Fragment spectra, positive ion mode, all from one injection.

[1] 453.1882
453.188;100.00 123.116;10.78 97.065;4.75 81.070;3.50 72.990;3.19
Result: Best ion formula, uncertain: C24H30NaO7+. A better scan would help confirm this. Confidence 0.88. It comes off at 10.1 min.
Assigned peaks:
  m/z 72.990 H2NaO3+
  m/z 81.070 C6H9+
  m/z 97.065 C6H9O+
  m/z 123.116 C9H15+
  m/z 453.188 C24H30NaO7+ (precursor)

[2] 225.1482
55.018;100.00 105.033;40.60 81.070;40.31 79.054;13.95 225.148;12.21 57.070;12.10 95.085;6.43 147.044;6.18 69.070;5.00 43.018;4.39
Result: Likely formula C13H20O3 ([M+H]+, ion C13H21O3+). Confidence 0.82. It comes off at 10.2 min.
Assigned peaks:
  m/z 43.018 C2H3O+ (loss of C11H18O2)
  m/z 55.018 C3H3O+ (loss of C10H18O2)
  m/z 57.070 C4H9+ (loss of C9H12O3)
  m/z 69.070 C5H9+ (loss of C8H12O3)
  m/z 79.054 C6H7+ (loss of C7H14O3)
  m/z 81.070 C6H9+ (loss of C7H12O3)
  m/z 95.085 C7H11+ (loss of C6H10O3)
  m/z 105.033 C7H5O+ (loss of C6H16O2)
  m/z 225.148 C13H21O3+ (precursor)

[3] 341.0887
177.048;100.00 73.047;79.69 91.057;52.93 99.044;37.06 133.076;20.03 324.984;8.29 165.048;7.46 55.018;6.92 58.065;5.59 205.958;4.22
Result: Fragments with one fitting formula: 133.076 C8H9N2+, 99.044 C5H7O2+, 58.065 C3H8N+, 55.018 C3H3O+. It comes off at 10.3 min.

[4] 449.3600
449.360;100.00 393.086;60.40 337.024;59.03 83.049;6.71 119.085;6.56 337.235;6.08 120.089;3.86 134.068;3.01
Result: Best ion formula, uncertain: C26H50NaO4+. Some main peaks are unassigned, so the spectrum may be mixed. It comes off at 10.1 min.

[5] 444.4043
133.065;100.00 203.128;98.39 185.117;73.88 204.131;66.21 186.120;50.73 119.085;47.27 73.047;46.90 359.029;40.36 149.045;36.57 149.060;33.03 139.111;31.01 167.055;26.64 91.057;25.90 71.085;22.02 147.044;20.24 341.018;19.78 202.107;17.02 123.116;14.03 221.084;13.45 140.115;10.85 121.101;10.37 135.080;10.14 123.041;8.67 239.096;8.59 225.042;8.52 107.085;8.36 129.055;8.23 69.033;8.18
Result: Best ion formula, uncertain: C26H54NO4+. It comes off at 10.0 min.

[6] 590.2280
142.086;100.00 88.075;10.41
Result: Best ion formula, uncertain: C27H36N5O8S+. Confidence 0.55. It comes off at 10.1 min.
Assigned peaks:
  m/z 88.075 C4H10NO+
  m/z 142.086 C7H12NO2+

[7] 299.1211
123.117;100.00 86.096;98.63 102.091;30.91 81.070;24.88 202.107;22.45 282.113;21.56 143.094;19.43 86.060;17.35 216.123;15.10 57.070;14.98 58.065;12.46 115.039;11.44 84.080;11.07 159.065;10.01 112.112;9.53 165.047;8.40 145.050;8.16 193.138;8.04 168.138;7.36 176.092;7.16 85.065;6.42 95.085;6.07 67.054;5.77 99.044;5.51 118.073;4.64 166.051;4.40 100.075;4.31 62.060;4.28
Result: Likely formula C17H18N2OS ([M+H]+, ion C17H19N2OS+). A better scan would help confirm this. Confidence 0.91. It comes off at 10.0 min.
Candidates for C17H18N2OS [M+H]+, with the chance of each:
  Cc1ccc2nc(SCC(C)(O)c3ccccc3)[nH]c2c1: 21%
  none of these: 79%
Assigned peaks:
  m/z 57.070 C4H9+
  m/z 58.065 C3H8N+
  m/z 62.060 C2H8NO+
  m/z 67.054 C5H7+
  m/z 81.070 C6H9+
  m/z 84.080 C5H10N+
  m/z 85.065 C5H9O+
  m/z 86.060 C4H8NO+
  m/z 86.096 C5H12N+
  m/z 95.085 C7H11+
  m/z 100.075 C5H10NO+ (loss of C12H9NS)
  m/z 102.091 C5H12NO+ (loss of C12H7NS)
  m/z 112.112 C7H14N+ (loss of C10H5NOS)
  m/z 123.117 C9H15+ (loss of C8H4N2OS)
  m/z 165.047 C8H9N2S+ (loss of C9H10O)

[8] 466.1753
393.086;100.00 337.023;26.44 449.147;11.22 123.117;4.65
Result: Mass differences fit NH3 to 449.147. It comes off at 10.1 min.

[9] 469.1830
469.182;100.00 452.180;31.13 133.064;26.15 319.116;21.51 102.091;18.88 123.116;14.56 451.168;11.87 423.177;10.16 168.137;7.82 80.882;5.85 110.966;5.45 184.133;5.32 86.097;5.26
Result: Mass differences fit CH2O2 to 423.177. Fragments with one fitting formula: 123.116 C9H15+, 102.091 C5H12NO+, 86.097 C5H12N+. Often a marker: 86.097 (leucine or isoleucine immonium); isomers are possible. It comes off at 10.2 min.

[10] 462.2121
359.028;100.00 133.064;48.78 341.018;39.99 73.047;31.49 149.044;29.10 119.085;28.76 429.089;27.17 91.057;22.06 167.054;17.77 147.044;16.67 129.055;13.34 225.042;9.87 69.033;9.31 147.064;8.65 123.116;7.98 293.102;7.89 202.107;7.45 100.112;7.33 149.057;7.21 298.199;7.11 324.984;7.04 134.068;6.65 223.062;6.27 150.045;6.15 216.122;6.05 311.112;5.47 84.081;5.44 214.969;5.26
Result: Fragments with one fitting formula: 129.055 C6H9O3+, 123.116 C9H15+, 119.085 C9H11+, 100.112 C6H14N+, 84.081 C5H10N+, 69.033 C4H5O+. It comes off at 9.9 min.

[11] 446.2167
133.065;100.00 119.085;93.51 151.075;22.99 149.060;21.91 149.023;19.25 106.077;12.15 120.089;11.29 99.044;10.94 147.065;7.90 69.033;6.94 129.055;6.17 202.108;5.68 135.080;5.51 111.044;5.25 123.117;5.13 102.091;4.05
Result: Likely formula C24H28O7 ([M+NH4]+, ion C24H32NO7+). Confidence 0.81. It comes off at 9.9 min.
Assigned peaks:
  m/z 69.033 C4H5O+
  m/z 99.044 C5H7O2+
  m/z 106.077 C8H10+•
  m/z 111.044 C6H7O2+
  m/z 119.085 C9H11+
  m/z 123.117 C9H15+
  m/z 129.055 C6H9O3+
  m/z 133.065 C9H9O+
  m/z 135.080 C9H11O+
  m/z 147.065 C6H11O4+
  m/z 149.023 C8H5O3+
  m/z 149.060 C9H9O2+
  m/z 151.075 C9H11O2+
  m/z 202.108 C9H16NO4+

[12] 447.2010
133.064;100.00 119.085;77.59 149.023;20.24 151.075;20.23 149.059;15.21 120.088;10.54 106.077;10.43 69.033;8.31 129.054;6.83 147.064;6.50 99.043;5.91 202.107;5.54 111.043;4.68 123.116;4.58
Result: Likely formula C24H30O8 ([M+H]+, ion C24H31O8+). Confidence 0.82. It comes off at 9.9 min.
Assigned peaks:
  m/z 69.033 C4H5O+
  m/z 99.043 C5H7O2+
  m/z 106.077 C8H10+•
  m/z 111.043 C6H7O2+
  m/z 119.085 C9H11+
  m/z 123.116 C9H15+
  m/z 129.054 C6H9O3+
  m/z 133.064 C9H9O+
  m/z 147.064 C6H11O4+
  m/z 149.023 C8H5O3+
  m/z 149.059 C9H9O2+
  m/z 151.075 C9H11O2+

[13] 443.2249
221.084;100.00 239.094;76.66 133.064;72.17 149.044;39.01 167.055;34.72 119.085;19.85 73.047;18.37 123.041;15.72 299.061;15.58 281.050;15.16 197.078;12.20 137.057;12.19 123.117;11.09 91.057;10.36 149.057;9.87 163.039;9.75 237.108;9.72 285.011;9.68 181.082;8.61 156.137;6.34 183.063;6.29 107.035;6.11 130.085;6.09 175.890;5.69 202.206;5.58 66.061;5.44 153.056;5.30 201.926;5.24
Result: Fragments with one fitting formula: 149.044 C5H9O5+, 123.117 C9H15+, 119.085 C9H11+, 107.035 C4H3N4+. It comes off at 10.2 min.

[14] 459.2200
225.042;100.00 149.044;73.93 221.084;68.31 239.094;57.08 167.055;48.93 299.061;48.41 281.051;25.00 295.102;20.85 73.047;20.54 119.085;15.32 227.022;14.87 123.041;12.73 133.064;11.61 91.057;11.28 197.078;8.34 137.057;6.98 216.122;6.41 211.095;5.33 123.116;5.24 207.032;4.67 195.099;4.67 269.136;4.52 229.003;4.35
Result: Fragments with one fitting formula: 149.044 C5H9O5+, 123.116 C9H15+, 119.085 C9H11+. It comes off at 10.0 min.

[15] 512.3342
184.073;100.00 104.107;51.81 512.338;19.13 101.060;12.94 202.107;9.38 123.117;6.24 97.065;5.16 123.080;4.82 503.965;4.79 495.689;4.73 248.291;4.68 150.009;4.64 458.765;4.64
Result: Tentatively the lipid LPC 16:0;O (C24H50NO8P, [M+H]+). Confidence 0.92. It comes off at 9.9 min.
Assigned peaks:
  m/z 97.065 C6H9O+
  m/z 101.060 C5H9O2+
  m/z 104.107 C5H14NO+
  m/z 123.080 C8H11O+
  m/z 123.117 C9H15+
  m/z 184.073 C5H15NO4P+
  m/z 202.107 C9H16NO4+
  m/z 512.338 C24H51NO8P+ (precursor)

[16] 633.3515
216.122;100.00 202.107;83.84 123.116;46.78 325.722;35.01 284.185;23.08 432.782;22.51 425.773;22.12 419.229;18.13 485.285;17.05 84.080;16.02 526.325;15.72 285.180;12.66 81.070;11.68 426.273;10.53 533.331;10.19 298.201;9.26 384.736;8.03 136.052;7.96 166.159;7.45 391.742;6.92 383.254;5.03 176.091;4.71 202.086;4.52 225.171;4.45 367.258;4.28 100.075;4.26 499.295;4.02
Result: Fragments with one fitting formula: 166.159 C11H20N+, 123.116 C9H15+, 84.080 C5H10N+, 81.070 C6H9+. Often a marker: 84.080 (lysine or pipecolate immonium); isomers are possible. It comes off at 9.9 min.

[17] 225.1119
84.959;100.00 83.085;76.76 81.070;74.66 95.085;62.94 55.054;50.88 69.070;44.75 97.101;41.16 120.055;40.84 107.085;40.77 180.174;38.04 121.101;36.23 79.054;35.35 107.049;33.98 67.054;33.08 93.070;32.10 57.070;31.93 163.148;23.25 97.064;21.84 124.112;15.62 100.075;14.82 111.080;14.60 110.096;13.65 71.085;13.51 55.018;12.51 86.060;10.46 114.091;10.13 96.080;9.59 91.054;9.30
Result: Best ion formula, uncertain: C12H17O4+. Confidence 0.59. It comes off at 9.9 min.
Assigned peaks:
  m/z 55.018 C3H3O+ (loss of C9H14O3)
  m/z 55.054 C4H7+ (loss of C8H10O4)
  m/z 57.070 C4H9+ (loss of C8H8O4)
  m/z 67.054 C5H7+ (loss of C7H10O4)
  m/z 69.070 C5H9+ (loss of C7H8O4)
  m/z 71.085 C5H11+ (loss of C7H6O4)
  m/z 79.054 C6H7+ (loss of C6H10O4)
  m/z 81.070 C6H9+ (loss of C6H8O4)
  m/z 83.085 C6H11+ (loss of C6H6O4)
  m/z 91.054 C7H7+ (loss of C5H10O4)
  m/z 93.070 C7H9+ (loss of C5H8O4)
  m/z 95.085 C7H11+ (loss of C5H6O4)
  m/z 97.064 C6H9O+ (loss of C6H8O3)
  m/z 97.101 C7H13+ (loss of C5H4O4)
  m/z 107.049 C7H7O+ (loss of C5H10O3)
  m/z 107.085 C8H11+ (loss of C4H6O4)
  m/z 111.080 C7H11O+ (loss of C5H6O3)
  m/z 121.101 C9H13+ (loss of C3H4O4)

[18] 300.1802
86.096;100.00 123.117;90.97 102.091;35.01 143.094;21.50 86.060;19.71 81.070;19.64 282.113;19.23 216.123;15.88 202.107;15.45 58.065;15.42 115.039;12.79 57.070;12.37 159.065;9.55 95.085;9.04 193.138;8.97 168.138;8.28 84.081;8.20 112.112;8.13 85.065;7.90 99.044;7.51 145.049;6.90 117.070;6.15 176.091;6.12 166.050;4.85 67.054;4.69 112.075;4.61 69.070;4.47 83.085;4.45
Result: Best ion formula, uncertain: C15H26NO5+. Confidence 0.70. It comes off at 10.0 min.
Assigned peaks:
  m/z 57.070 C4H9+
  m/z 58.065 C3H8N+
  m/z 67.054 C5H7+
  m/z 69.070 C5H9+
  m/z 81.070 C6H9+
  m/z 83.085 C6H11+
  m/z 84.081 C5H10N+
  m/z 85.065 C5H9O+
  m/z 86.060 C4H8NO+
  m/z 86.096 C5H12N+
  m/z 95.085 C7H11+
  m/z 99.044 C5H7O2+
  m/z 102.091 C5H12NO+ (loss of C10H14O4)
  m/z 112.075 C6H10NO+ (loss of C9H16O4)
  m/z 112.112 C7H14N+ (loss of C8H12O5)
  m/z 115.039 C5H7O3+ (loss of C10H19NO2)
  m/z 117.070 C9H9+ (loss of C6H17NO5)
  m/z 123.117 C9H15+ (loss of C6H11NO5)
  m/z 145.049 C6H9O4+ (loss of C9H17NO)
  m/z 159.065 C7H11O4+ (loss of C8H15NO)
  m/z 168.138 C10H18NO+ (loss of C5H8O4)
  m/z 176.091 C7H14NO4+ (loss of C8H12O)
  m/z 202.107 C9H16NO4+ (loss of C6H10O)
  m/z 216.123 C10H18NO4+ (loss of C5H8O)

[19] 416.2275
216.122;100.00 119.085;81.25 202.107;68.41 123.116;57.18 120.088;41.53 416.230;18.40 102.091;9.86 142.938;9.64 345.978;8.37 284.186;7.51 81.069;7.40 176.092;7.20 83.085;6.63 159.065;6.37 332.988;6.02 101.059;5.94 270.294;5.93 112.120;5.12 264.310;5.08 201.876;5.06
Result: Ranked ion formulas (unconfirmed): C20H34NO8+ (score 0.60, explains 66%). Under C20H34NO8+: peaks explained: 284.186 C15H26NO4+, 216.122 C10H18NO4+, 202.107 C9H16NO4+, 176.092 C7H14NO4+, 159.065 C7H11O4+, 123.116 C9H15+, 119.085 C9H11+, 101.059 C5H9O2+, 83.085 C6H11+, 81.069 C6H9+. It comes off at 9.9 min.

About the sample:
Organism: Homo sapiens
Instrument: Orbitrap Eclipse
Study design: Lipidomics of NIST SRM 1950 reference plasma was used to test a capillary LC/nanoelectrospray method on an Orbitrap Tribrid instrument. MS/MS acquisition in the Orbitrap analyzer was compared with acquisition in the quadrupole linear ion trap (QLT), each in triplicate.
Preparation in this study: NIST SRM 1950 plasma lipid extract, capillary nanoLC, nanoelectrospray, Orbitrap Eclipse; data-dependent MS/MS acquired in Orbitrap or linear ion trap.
Sample metadata: material: plasma (NIST SRM 1950 reference material)
Dataset: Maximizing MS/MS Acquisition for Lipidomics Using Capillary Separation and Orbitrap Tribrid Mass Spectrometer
Tags: lipidomics, nanoLC, tribrid instrument
